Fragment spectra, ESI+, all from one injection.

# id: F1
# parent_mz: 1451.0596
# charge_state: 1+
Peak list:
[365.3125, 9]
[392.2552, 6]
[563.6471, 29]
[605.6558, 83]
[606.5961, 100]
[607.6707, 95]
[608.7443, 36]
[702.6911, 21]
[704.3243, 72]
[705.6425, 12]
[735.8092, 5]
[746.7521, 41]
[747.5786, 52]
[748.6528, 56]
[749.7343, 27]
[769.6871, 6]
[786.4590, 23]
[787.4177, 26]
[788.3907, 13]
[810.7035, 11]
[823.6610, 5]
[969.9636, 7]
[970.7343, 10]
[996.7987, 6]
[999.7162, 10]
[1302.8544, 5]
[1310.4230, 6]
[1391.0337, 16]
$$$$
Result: Best ion formula, uncertain: C79H154NO17P2+. This scan alone may not settle the call. Much of the strong signal is not assigned to this ion. RT 3541 s.

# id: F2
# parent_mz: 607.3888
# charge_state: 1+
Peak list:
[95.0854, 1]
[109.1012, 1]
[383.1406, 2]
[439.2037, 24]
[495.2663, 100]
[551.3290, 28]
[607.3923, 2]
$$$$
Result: Likely formula C38H55O4P ([M+H]+, ion C38H56O4P+). Confidence 0.88. RT 3542 s.
Candidates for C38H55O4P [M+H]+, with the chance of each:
  CC(C)(C)c1ccc(OP(=O)(Oc2ccc(C(C)(C)C)cc2C(C)(C)C)Oc2ccc(C(C)(C)C)cc2C(C)(C)C)cc1 (in silico): 0.16
  (2-tert-butylphenyl) bis(2,4-ditert-butylphenyl) phosphate, CC(C)(C)c1ccc(OP(=O)(Oc2ccccc2C(C)(C)C)Oc2ccc(C(C)(C)C)cc2C(C)(C)C)c(C(C)(C)C)c1: 0.04
  something else: 0.80
Peak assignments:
  607.3923: C38H56O4P+ (precursor)
  551.3290: C34H48O4P+ loss of C4H8
  495.2663: C30H40O4P+ loss of C8H16
  439.2037: C26H32O4P+ loss of C12H24

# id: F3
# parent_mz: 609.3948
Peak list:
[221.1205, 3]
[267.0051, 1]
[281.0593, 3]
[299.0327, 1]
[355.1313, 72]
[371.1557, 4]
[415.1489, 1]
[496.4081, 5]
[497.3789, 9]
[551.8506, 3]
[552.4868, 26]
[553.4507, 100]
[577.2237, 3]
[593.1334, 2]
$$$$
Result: Best ion formula, uncertain: C38H56O4P+. The selected precursor is its M+2 isotope peak. RT 3543 s.

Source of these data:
Source: Homo sapiens
Acquired on: LTQ Orbitrap Velos
Method: lipidomics, positive mode
Material: Calu-3 2B4 cells
Treatment: MERS-CoV delta35 mutant infection
Time: 12 hours
Data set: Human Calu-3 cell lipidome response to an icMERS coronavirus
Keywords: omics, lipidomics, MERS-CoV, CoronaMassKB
